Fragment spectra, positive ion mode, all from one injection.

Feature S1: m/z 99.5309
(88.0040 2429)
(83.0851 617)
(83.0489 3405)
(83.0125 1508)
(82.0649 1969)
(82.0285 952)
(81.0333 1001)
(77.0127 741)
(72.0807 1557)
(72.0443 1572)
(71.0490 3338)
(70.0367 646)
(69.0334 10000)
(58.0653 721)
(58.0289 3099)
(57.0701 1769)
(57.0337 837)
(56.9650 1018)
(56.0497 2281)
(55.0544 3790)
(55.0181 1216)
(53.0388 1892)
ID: Formula: undetermined. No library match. Retention 1.5 min.

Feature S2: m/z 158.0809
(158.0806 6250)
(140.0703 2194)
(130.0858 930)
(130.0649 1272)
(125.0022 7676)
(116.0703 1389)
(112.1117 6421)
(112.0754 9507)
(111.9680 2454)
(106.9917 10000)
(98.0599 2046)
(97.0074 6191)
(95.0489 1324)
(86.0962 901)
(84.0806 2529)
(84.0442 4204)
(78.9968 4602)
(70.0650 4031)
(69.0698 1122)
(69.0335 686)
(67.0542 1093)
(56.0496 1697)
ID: Ion formula C7H12NO3+; adduct and structure open. Retention 1.4 min.

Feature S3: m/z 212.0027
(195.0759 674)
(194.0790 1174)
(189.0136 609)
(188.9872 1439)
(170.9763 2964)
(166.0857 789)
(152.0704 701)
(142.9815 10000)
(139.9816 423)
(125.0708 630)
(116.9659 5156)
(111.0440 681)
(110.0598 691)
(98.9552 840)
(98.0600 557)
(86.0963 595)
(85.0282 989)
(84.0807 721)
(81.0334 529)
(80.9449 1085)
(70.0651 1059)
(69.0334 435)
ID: Fragments with one fitting formula: 85.0282 C4H5O2+, 81.0334 C5H5O+. Formula: undetermined. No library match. Retention 1.8 min.

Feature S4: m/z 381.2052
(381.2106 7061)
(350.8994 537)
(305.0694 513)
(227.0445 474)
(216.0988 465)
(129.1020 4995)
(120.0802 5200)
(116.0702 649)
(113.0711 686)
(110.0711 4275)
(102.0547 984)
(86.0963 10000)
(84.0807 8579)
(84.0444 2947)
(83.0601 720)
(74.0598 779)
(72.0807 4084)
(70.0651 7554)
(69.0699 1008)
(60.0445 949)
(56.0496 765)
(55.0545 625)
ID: Fragments with one fitting formula: 129.1020 C6H13N2O+, 120.0802 C8H10N+, 116.0702 C5H10NO2+, 113.0711 C5H9N2O+, 110.0711 C5H8N3+, 102.0547 C4H8NO2+, 86.0963 C5H12N+, 84.0807 C5H10N+, 84.0444 C4H6NO+, 83.0601 C4H7N2+, 74.0598 C3H8NO+, 72.0807 C4H10N+, 70.0651 C4H8N+, 69.0699 C5H9+, 60.0445 C2H6NO+, 56.0496 C3H6N+, 55.0545 C4H7+. Formula: undetermined. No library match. Retention 1.5 min.

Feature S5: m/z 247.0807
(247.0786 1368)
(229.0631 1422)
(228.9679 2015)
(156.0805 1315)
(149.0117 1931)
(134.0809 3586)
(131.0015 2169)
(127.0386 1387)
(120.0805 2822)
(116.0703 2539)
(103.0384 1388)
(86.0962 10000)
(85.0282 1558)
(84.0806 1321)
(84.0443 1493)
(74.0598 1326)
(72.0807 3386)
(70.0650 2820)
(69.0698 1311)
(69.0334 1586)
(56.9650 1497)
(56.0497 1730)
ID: Mass differences fit C6H10O5 to 85.0282. Fragments with one fitting formula: 127.0386 C6H7O3+, 120.0805 C8H10N+, 116.0703 C5H10NO2+, 103.0384 C4H7O3+, 85.0282 C4H5O2+, 84.0806 C5H10N+, 84.0443 C4H6NO+, 74.0598 C3H8NO+, 72.0807 C4H10N+, 70.0650 C4H8N+, 69.0698 C5H9+, 69.0334 C4H5O+, 56.0497 C3H6N+. Formula: undetermined. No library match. Retention 1.4 min.

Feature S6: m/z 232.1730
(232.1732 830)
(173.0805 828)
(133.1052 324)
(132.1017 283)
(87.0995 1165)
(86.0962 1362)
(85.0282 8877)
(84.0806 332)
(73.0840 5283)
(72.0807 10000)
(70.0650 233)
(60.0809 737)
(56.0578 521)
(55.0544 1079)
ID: C11H23N2O3+; most likely C11H22N2O3 as [M+H]+. No structure assigned. The selected precursor is its M+1 isotope peak. (p = 0.93). Retention 1.1 min.

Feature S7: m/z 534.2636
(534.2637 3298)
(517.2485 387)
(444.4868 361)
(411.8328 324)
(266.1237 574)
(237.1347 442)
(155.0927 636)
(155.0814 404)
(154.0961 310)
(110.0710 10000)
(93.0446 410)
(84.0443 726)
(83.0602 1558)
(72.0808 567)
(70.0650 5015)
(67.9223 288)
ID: Fragments with one fitting formula: 155.0927 C6H11N4O+, 110.0710 C5H8N3+, 84.0443 C4H6NO+, 83.0602 C4H7N2+, 72.0808 C4H10N+, 70.0650 C4H8N+. Tentative formulas, best first: C23H40N3O11+ (75% of fragment height). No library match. Retention 1.9 min.

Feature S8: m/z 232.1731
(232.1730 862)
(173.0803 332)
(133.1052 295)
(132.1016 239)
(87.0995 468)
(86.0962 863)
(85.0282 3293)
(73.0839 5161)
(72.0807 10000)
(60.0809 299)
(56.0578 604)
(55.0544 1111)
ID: C11H23N2O3+; most likely C11H22N2O3 as [M+H]+. No structure assigned. The selected precursor is its M+1 isotope peak. (p = 0.93). Retention 1.5 min.

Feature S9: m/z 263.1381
(263.1387 2256) <C14H19N2O3+ precursor>
(206.9767 209)
(202.9810 203)
(150.0581 310)
(145.0857 257)
(120.0805 309)
(104.0527 239)
(95.0853 307)
(86.0962 1875) <C5H12N+>
(81.0697 414) <C6H9+>
(70.0651 10000) <C4H8N+>
(69.0698 217)
(67.0542 233)
(56.0496 205)
ID: Likely Prolylyphenylalanine, O=C(O)C(Cc1ccccc1)NC(=O)C1CCCN1 or a close isomer (C14H18N2O3, [M+H]+). (p = 0.77). Retention 1.9 min.
Ranked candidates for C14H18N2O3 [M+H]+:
- 0.77 Prolylyphenylalanine, O=C(O)C(Cc1ccccc1)NC(=O)C1CCCN1
- 0.23 something else

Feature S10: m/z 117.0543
(117.0543 2061) <C5H9O3+ precursor>
(99.0439 2969) <C5H7O2+ (loss of H2O)>
(98.9556 252)
(81.0334 729) <C5H5O+ (loss of 2 H2O)>
(80.9448 518)
(73.0283 1226) <C3H5O2+ (loss of C2H4O)>
(72.0807 264)
(72.0443 301)
(71.0684 3760)
(71.0491 5166) <C4H7O+ (loss of CH2O2)>
(70.0650 854)
(69.0334 10000) <C4H5O+ (loss of CH4O2)>
(59.0492 292)
(57.0337 1219) <C3H5O+ (loss of C2H4O2)>
(53.0388 632) <C4H5+ (loss of CH2O2 + H2O)>
(53.0023 246)
ID: C5H9O3+; most likely C5H8O3 as [M+H]+. No structure assigned. (p = 0.88). Retention 1.5 min.
Ranked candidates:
- 0.05 3,7-dioxabicyclo[4.1.0]heptan-5-ol, OC1COCC2OC12 as [M+H]+
- 0.04 2,5-Anhydro-xylitol, OCC1OCC(O)C1O as [M+H-H2O]+
- 0.04 2-(hydroxymethyl)-2,3-dihydrofuran-3-ol, OCC1OC=CC1O as [M+H]+
- 0.03 2,6-dioxabicyclo[3.2.0]heptan-4-ol, OC1COC2COC12 as [M+H]+
- 0.84 something else

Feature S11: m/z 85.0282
(85.0282 10000) <C4H5O2+ precursor>
(71.9517 64)
(67.0542 236)
(57.0700 112)
(57.0530 233)
(57.0337 1703) <C3H5O+ (loss of CO)>
(56.9650 167)
(56.0496 145)
(55.0181 224) <C3H3O+ (loss of CH2O)>
ID: C4H5O2+; most likely C4H4O2 as [M+H]+. No structure assigned. This scan alone may not settle the call. (p = 0.83). Retention 1.9 min.

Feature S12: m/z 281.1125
(281.1110 1428) <C13H17N2O5+ precursor>
(246.0755 1136) <C13H12NO4+ (loss of H2O + NH3)>
(235.1069 2133) <C12H15N2O3+ (loss of CH2O2)>
(224.9861 1267)
(206.9765 1499)
(200.0698 1504) <C12H10NO2+ (loss of CH7NO3)>
(175.0861 1111) <C10H11N2O+>
(166.0858 4114) <C9H12NO2+>
(129.1018 1630) <C6H13N2O+>
(120.0805 10000) <C8H10N+>
(110.0710 3027)
(95.0853 1885) <C7H11+>
(91.0539 1914) <C7H7+>
(88.0391 3052) <C3H6NO2+>
(86.0962 2405) <C5H12N+>
(84.0806 4658) <C5H10N+>
(81.0698 1471) <C6H9+>
(72.0807 5640) <C4H10N+>
(70.0650 2002) <C4H8N+>
(69.0698 1578) <C5H9+>
(67.0542 1102) <C5H7+>
(55.0545 2184) <C4H7+>
ID: Likely Asp-Phe, NC(CC(=O)O)C(=O)NC(Cc1ccccc1)C(=O)O or a close isomer (C13H16N2O5, [M+H]+). (p = 0.79). Retention 1.2 min.
Ranked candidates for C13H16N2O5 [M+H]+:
- 0.79 Asp-Phe, NC(CC(=O)O)C(=O)NC(Cc1ccccc1)C(=O)O
- 0.21 something else

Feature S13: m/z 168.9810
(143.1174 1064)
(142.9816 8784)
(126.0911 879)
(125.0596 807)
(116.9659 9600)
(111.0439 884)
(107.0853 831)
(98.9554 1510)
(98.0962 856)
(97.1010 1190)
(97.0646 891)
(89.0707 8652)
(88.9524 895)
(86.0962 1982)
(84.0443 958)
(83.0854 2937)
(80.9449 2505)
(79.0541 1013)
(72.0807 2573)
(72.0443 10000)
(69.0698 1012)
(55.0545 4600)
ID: Formula: undetermined. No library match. Retention 1.6 min.

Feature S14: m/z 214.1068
(214.1062 10000) <C10H16NO4+ precursor>
(196.0966 3433) <C10H14NO3+ (loss of H2O)>
(190.9835 2096)
(172.9732 2365)
(168.1015 2629) <C9H14NO2+ (loss of CH2O2)>
(168.0653 3655) <C8H10NO3+ (loss of C2H6O)>
(160.9481 1855)
(144.9778 7715)
(140.0702 1929) <C7H10NO2+ (loss of C3H6O2)>
(126.0546 1992) <C6H8NO2+ (loss of C4H8O2)>
(118.9627 2742)
(116.9660 2168)
(105.0697 2223) <C8H9+>
(98.0599 2314) <C5H8NO+>
(95.0852 2722) <C7H11+>
(95.0488 1909) <C6H7O+>
(86.0963 3201) <C5H12N+>
(84.0806 2542) <C5H10N+>
(84.0444 3342) <C4H6NO+>
(81.0696 2322) <C6H9+>
(70.0652 4788) <C4H8N+>
(69.0698 2098) <C5H9+>
ID: Ion formula C10H16NO4+; adduct and structure open. (p = 0.98). Retention 1.9 min.

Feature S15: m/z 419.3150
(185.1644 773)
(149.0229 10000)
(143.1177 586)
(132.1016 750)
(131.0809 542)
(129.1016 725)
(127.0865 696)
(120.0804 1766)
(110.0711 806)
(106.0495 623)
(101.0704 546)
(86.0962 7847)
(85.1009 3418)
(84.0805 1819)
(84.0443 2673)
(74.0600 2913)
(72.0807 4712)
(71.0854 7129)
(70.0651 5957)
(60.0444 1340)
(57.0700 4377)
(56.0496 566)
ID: Fragments with one fitting formula: 143.1177 C7H15N2O+, 132.1016 C6H14NO2+, 131.0809 C5H11N2O2+, 129.1016 C6H13N2O+, 127.0865 C6H11N2O+, 120.0804 C8H10N+, 110.0711 C5H8N3+, 106.0495 C3H8NO3+, 101.0704 C4H9N2O+, 86.0962 C5H12N+, 85.1009 C6H13+, 84.0805 C5H10N+, 84.0443 C4H6NO+, 74.0600 C3H8NO+, 72.0807 C4H10N+, 71.0854 C5H11+, 70.0651 C4H8N+, 60.0444 C2H6NO+, 57.0700 C4H9+, 56.0496 C3H6N+. Formula: undetermined. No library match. Retention 1.3 min.

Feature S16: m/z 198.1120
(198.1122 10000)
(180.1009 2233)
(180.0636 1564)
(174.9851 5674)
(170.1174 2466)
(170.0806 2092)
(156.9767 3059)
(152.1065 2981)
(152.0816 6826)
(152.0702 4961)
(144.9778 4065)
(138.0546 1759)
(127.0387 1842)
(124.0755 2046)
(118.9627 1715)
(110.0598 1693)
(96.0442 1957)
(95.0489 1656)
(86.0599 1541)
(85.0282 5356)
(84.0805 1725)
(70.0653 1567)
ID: Mass differences fit H2O to 180.1009, CO to 170.1174, CH2O2 to 152.1065, C2H6O to 152.0702. Fragments with one fitting formula: 170.1174 C9H16NO2+, 170.0806 C8H12NO3+, 152.1065 C9H14NO+, 152.0816 C7H10N3O+, 152.0702 C8H10NO2+, 138.0546 C7H8NO2+, 127.0387 C6H7O3+, 124.0755 C7H10NO+, 110.0598 C6H8NO+, 96.0442 C5H6NO+, 95.0489 C6H7O+, 86.0599 C4H8NO+, 85.0282 C4H5O2+, 84.0805 C5H10N+, 70.0653 C4H8N+. Formula: undetermined. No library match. Retention 1.3 min.

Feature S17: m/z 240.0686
(240.0684 4199) <C11H14NO3S+ precursor>
(216.9789 1241)
(198.9683 903)
(194.1171 815)
(194.0934 1013) <C11H14O3+•>
(170.9750 1066)
(164.0703 1475) <C9H10NO2+ (loss of C2H4OS)>
(151.0208 10000) <C8H7OS+ (loss of C3H7NO2)>
(136.0756 1549) <C8H10NO+>
(135.0674 1600) <C8H9NO+•>
(129.1019 627)
(129.0655 1348)
(120.0804 1566) <C8H10N+>
(119.0489 750) <C8H7O+>
(107.0490 1318) <C7H7O+>
(91.0541 1248) <C7H7+>
(86.0962 820)
(84.0805 915) <C5H10N+>
(84.0442 3958) <C4H6NO+>
(81.0334 759) <C5H5O+>
(70.0650 1316) <C4H8N+>
(58.9951 853) <C2H3S+>
ID: C11H14NO3S+; most likely C11H13NO3S as [M+H]+. No structure assigned. This scan alone may not settle the call. (p = 0.71). Retention 1.2 min.
Ranked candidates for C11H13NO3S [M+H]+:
- 0.14 O=C(O)C1CSC(Cc2ccc(O)cc2)N1 (in silico)
- 0.86 something else

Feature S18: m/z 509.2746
(509.2751 9771) <C28H37N4O5+ precursor>
(364.1166 2678) <C21H18NO5+>
(307.0592 1560) <C18H11O5+>
(265.0487 1010) <C16H9O4+>
(146.0358 922)
(145.0280 757) <C9H5O2+>
(129.1382 3916) <C7H17N2+>
(129.1019 2622) <C6H13N2O+>
(120.0805 1074) <C8H10N+>
(116.0703 1390) <C5H10NO2+>
(115.0863 754) <C5H11N2O+>
(112.1117 6846) <C7H14N+>
(110.0710 4231) <C5H8N3+>
(102.0547 809) <C4H8NO2+>
(86.0962 1942) <C5H12N+>
(84.0806 7139) <C5H10N+>
(84.0442 3962) <C4H6NO+>
(72.0806 3354) <C4H10N+>
(70.0650 10000) <C4H8N+>
(60.0445 2281) <C2H6NO+>
(58.0653 797) <C3H8N+>
(56.0496 1312) <C3H6N+>
ID: Best ion formula, uncertain: C28H37N4O5+. (p = 0.69). Retention 2.1 min.

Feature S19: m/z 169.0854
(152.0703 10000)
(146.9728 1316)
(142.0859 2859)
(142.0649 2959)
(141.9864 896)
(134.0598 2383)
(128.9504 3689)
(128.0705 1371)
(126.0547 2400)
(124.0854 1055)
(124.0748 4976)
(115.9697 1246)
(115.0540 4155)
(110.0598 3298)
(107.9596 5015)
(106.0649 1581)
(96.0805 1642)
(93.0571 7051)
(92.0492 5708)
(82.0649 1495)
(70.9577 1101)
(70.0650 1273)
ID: Mass differences fit 3 H2O to 115.0540. Fragments with one fitting formula: 128.0705 C6H10NO2+, 126.0547 C6H8NO2+, 110.0598 C6H8NO+, 106.0649 C7H8N+, 96.0805 C6H10N+, 92.0492 C6H6N+. Formula: undetermined. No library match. Retention 1.1 min.

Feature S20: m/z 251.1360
(251.1367 10000) <C11H20N2NaO3+ precursor>
(236.0070 1290)
(210.0039 950)
(203.0272 559)
(196.9311 822)
(194.9803 1714)
(177.0114 518)
(154.0835 1887) <C6H13NNaO2+ (loss of C5H7NO)>
(138.0522 3079) <C5H9NNaO2+>
(121.0281 589) <C7H5O2+>
(120.0806 552) <C8H10N+>
(116.9659 489)
(107.0490 504) <C7H7O+>
(95.0853 814) <C7H11+>
(86.0961 1367) <C5H12N+>
(84.0808 985) <C5H10N+>
(81.0697 781) <C6H9+>
(79.0540 548) <C6H7+>
(72.0807 814) <C4H10N+>
(70.0651 1176) <C4H8N+>
(59.0493 833) <C3H7O+>
(57.0699 529) <C4H9+>
ID: [M+Na]+ of C11H20N2O3; a weak lead is Leucylproline, CC(C)CC(N)C(=O)N1CCCC1C(=O)O or something close to it. Likely class: Carboxylic acids and derivatives. (p = 0.64). Retention 1.7 min.
Ranked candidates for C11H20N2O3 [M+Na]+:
- 0.64 Leucylproline, CC(C)CC(N)C(=O)N1CCCC1C(=O)O
- 0.36 something else

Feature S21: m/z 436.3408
(344.0253 948)
(338.0551 995)
(264.0175 1360)
(229.0189 1688)
(167.0335 1332) <C8H7O4+>
(149.0230 10000) <C8H5O3+>
(129.1021 3674)
(120.0805 1755)
(116.0704 1746)
(110.0712 4001)
(102.0550 1138)
(86.0962 3044)
(84.0806 6079)
(84.0443 4067)
(83.0602 994)
(74.0599 1172)
(72.0807 3967)
(71.0855 1541) <C5H11+>
(70.0651 9663)
(60.0445 1544)
(57.0700 1074) <C4H9+>
(56.0496 1398)
ID: Ion formula C26H46NO4+; adduct and structure open. This scan alone may not settle the call. (p = 0.95). Retention 2.0 min.

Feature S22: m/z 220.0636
(220.0624 5332) <C8H14NO4S+ precursor>
(203.0368 1689) <C8H11O4S+ (loss of NH3)>
(202.1077 1963)
(202.0527 1621) <C8H12NO3S+ (loss of H2O)>
(196.9339 947)
(192.0652 1302)
(184.0965 1090)
(170.0264 914) <C7H8NO2S+ (loss of CH6O2)>
(142.0319 10000) <C6H8NOS+ (loss of C2H6O3)>
(136.0424 851) <C4H10NO2S+ (loss of C4H4O2)>
(124.0753 824) <C7H10NO+ (loss of CH4O3S)>
(119.0159 1333) <C4H7O2S+>
(114.0367 1577) <C5H8NS+>
(109.0284 757) <C6H5O2+>
(102.0547 1298) <C4H8NO2+>
(90.0548 5464) <C3H8NO2+>
(87.0439 757) <C4H7O2+>
(86.9896 1338) <C3H3OS+>
(85.0282 2600) <C4H5O2+>
(84.0442 5522) <C4H6NO+>
(80.0493 2174) <C5H6N+>
(58.9952 3254) <C2H3S+>
ID: Best ion formula, uncertain: C8H14NO4S+. (p = 0.89). Retention 1.4 min.
Ranked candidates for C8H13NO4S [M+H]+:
- 0.15 COC(=O)C1CSC(CCC(=O)O)N1 (in silico)
- 0.85 something else

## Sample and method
Organism or sample type: Mus musculus
Mass spectrometer: Q Exactive
This injection: method: C8 reverse phase, positive ESI, Q Exactive Plus, ddMS2; stomach position: right; material: stomach tissue; health: Chagas disease (infected); time: 12 days
Project: Mice GIMap Stomach Positive
